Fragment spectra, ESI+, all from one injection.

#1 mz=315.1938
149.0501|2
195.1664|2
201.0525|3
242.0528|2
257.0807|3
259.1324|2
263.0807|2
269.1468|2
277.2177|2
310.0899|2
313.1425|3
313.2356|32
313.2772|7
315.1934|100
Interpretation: Ion formula C18H28NaO3+; adduct and structure open. Another ion of the same compound would help confirm this. Retention time: 421 s.

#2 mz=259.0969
173.0597|3 C11H9O2+ (loss of C4H6O2)
189.0539|4 C11H9O3+ (loss of C4H6O)
201.0558|6
205.0513|5
213.0571|3
217.0512|6
217.0874|2
227.0712|9 C14H11O3+ (loss of CH4O)
228.0742|3
229.0494|31 C13H9O4+ (loss of C2H6)
230.0536|3
243.0633|4
244.0736|6 C14H12O4+•
259.0974|100 C15H15O4+ precursor
Interpretation: Ion formula probably C15H15O4+. May be an in-source fragment. Estimated probability 0.60. Retention time: 422 s.

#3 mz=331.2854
83.0853|22 C6H11+
95.0869|22
109.0285|12
109.1021|23 C8H13+
114.1328|10
139.1477|10 C10H19+ (loss of C9H20O4)
239.0714|23
239.2369|100 C16H31O+ (loss of C3H8O3)
243.1006|12
269.0714|10
291.0659|10
313.2730|50 C19H37O3+ (loss of H2O)
314.2778|20
329.1804|13
Interpretation: Likely formula C19H38O4 ([M+H]+, ion C19H39O4+). Estimated probability 0.79. Retention time: 423 s.

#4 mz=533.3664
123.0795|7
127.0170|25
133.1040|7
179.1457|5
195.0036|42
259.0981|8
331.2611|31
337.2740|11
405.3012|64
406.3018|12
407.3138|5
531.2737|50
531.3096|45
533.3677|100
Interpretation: Ion formula probably C26H54NaO9+. Another ion of the same compound would help confirm this. Retention time: 426 s.

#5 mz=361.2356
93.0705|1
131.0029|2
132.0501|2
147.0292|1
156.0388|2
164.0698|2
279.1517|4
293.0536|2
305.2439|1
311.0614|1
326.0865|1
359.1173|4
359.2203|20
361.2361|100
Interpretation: Ion formula probably C20H34NaO4+. Retention time: 426 s.

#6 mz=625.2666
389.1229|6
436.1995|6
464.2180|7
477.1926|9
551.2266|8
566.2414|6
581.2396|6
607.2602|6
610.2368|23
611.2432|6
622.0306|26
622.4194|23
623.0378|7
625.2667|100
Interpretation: Ion formula C35H37N4O7+; adduct and structure open. This scan alone may not settle the call. Retention time: 427 s.

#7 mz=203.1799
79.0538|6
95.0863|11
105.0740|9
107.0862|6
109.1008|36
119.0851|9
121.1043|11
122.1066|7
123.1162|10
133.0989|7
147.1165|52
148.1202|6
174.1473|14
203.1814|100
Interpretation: Mass differences fit C4H8 to 147.1165. By mass alone: 147.1165 C11H15+, 119.0851 C9H11+, 109.1008 C8H13+, 107.0862 C8H11+, 79.0538 C6H7+. Retention time: 427 s.

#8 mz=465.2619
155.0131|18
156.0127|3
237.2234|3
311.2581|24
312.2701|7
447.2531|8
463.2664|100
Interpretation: Ion formula probably C22H42O8P+. This scan alone may not settle the call. Much of the strong signal is not assigned to this ion. Retention time: 431 s.

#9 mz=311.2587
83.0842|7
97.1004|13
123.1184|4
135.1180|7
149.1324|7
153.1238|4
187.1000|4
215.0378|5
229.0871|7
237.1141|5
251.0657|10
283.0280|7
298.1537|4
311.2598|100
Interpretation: Ion formula C19H35O3+; adduct and structure open. Retention time: 432 s.

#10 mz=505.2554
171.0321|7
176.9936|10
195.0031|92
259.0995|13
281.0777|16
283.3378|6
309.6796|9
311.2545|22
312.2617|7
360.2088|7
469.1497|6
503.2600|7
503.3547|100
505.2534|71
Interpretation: Ion formula probably C22H43NaO9P+. This scan alone may not settle the call. Retention time: 432 s.

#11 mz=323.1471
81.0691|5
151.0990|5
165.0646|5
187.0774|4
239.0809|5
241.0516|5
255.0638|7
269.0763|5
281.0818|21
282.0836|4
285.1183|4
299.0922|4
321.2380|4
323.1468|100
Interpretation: No confident match or formula. Retention time: 433 s.

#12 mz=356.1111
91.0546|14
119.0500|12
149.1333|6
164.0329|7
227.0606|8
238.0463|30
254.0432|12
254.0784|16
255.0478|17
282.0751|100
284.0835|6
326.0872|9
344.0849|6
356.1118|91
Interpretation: Ion formula probably C17H17F3NO4+. Retention time: 434 s.

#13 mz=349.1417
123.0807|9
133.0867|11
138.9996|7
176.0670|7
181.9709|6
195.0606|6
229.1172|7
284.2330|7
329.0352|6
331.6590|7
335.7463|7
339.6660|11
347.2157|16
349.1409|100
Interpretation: Ion formula probably C20H22NaO4+. This scan alone may not settle the call. Retention time: 435 s.

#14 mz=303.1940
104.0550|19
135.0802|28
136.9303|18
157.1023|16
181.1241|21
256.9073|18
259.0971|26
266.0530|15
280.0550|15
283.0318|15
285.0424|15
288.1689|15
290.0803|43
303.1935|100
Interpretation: Ion formula probably C17H28NaO3+. This scan alone may not settle the call. Much of the strong signal is not assigned to this ion. Retention time: 435 s.

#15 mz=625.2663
531.2394|3
548.2371|3
575.2300|9 C34H31N4O5+ (loss of CH6O2)
576.2305|5
577.2326|3
591.2267|4 C34H31N4O6+ (loss of CH6O)
593.2384|9 C34H33N4O6+ (loss of CH4O)
594.2429|3
607.2564|11 C35H35N4O6+ (loss of H2O)
608.2540|8
609.2607|3
622.0298|8
623.2547|2
625.2665|100 C35H37N4O7+ precursor
Interpretation: Ion formula probably C35H37N4O7+. Class: Tetrapyrroles and derivatives. Estimated probability 0.83. Retention time: 435 s.

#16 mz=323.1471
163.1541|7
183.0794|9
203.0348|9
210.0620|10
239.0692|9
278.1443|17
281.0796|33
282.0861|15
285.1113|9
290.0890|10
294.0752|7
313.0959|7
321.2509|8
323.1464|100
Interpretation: No annotation. Retention time: 436 s.

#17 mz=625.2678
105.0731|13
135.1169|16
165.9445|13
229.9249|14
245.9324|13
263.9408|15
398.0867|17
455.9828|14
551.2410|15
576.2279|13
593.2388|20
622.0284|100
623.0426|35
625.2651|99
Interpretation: Ion formula probably C35H37N4O7+. This scan alone may not settle the call. Retention time: 438 s.

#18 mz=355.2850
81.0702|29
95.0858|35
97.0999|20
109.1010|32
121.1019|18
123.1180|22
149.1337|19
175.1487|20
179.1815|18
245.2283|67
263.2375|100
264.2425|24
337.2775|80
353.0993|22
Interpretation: Ion formula C21H39O4+; adduct and structure open. This scan alone may not settle the call. Retention time: 438 s.

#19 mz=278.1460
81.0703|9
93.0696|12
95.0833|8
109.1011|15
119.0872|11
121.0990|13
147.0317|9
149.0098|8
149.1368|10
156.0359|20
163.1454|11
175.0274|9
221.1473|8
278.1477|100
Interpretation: By mass alone: 109.1011 C8H13+, 93.0696 C7H9+, 81.0703 C6H9+. Retention time: 439 s.

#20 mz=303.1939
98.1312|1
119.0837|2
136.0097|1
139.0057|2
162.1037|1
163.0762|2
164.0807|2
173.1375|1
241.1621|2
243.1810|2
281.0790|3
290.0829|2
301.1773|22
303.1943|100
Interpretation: Ion formula probably C17H28NaO3+. This scan alone may not settle the call. Retention time: 439 s.

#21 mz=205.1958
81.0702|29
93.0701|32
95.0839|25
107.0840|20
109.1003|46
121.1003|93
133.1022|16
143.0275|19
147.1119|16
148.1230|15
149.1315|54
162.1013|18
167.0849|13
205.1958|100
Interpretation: Ion formula C15H25+; adduct and structure open. Retention time: 441 s.

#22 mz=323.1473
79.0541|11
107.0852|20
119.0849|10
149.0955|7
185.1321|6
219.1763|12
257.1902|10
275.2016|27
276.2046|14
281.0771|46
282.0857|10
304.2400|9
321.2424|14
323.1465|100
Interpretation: By mass alone: 107.0852 C8H11+, 79.0541 C6H7+. Retention time: 441 s.

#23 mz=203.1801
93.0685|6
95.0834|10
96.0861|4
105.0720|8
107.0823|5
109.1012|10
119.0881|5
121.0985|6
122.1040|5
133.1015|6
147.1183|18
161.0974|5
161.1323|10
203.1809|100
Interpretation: Ion formula C15H23+; adduct and structure open. This scan alone may not settle the call. Retention time: 442 s.

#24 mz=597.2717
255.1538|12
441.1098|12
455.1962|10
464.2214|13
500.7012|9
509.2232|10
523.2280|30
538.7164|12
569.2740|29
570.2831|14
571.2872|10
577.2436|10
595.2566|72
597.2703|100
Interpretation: No annotation. Retention time: 442 s.

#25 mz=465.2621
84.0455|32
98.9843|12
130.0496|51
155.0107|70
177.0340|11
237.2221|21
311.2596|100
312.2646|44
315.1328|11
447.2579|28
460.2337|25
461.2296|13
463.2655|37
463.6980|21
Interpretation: Ion formula probably C22H42O8P+. This scan alone may not settle the call. Retention time: 442 s.

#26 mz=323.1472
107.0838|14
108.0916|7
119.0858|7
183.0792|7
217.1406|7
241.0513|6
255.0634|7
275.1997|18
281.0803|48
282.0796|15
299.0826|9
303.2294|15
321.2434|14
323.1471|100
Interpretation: By mass alone: 119.0858 C9H11+. Retention time: 442 s.

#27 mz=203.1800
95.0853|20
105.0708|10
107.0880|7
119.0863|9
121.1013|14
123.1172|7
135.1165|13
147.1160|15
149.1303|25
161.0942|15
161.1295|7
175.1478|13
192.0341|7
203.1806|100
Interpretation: Ion formula C15H23+; adduct and structure open. Retention time: 443 s.

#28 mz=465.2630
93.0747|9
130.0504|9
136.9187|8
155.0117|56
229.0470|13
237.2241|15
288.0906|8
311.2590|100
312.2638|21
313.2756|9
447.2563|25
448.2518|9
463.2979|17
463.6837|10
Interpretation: Ion formula probably C22H42O8P+. This scan alone may not settle the call. Retention time: 443 s.

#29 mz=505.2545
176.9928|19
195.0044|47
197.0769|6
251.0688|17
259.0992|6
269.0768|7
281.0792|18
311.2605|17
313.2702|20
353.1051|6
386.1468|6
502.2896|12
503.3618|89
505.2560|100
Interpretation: Ion formula probably C22H43NaO9P+. Retention time: 443 s.

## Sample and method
Species: Citrus sinensis
Acquired on: maXis 4G
Preparation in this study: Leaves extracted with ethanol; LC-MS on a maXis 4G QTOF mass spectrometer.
Method: maXis 4G LC-MS
Material: leaf
Extract: ethanol
Dataset: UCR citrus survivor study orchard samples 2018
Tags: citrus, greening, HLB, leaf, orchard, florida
